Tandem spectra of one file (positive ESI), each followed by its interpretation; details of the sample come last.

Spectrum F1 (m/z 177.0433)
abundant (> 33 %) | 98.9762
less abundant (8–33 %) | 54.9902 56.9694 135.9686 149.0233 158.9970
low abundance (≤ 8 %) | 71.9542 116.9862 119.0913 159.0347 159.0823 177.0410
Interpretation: Reads as metal adduct ion. Observed at 18.4 min.

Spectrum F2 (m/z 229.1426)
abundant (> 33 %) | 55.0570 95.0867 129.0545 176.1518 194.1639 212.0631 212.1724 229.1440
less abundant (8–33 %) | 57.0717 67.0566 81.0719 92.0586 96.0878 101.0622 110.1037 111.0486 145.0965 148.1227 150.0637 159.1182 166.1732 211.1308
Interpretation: Best ion formula, uncertain: C12H21O4+. The call may need more than this one scan. Observed at 18.2 min.

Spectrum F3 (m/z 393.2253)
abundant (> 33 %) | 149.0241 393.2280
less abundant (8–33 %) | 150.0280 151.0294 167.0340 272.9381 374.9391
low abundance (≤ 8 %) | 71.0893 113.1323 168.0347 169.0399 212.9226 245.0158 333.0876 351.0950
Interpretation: Assigned ions: 167.0340 C8H7O4+, 149.0241 C8H5O3+. Likely formula C22H32O6 ([M+H]+, ion C22H33O6+). Observed at 18.5 min.

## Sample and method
Species: Rattus norvegicus
Method: reversed phase LC-QTOF
Time: 52 weeks of diet
Treatment: caloric restriction 40%
Material: plasma
Genotype: high capacity runner
Feeding state: Fast
Dataset: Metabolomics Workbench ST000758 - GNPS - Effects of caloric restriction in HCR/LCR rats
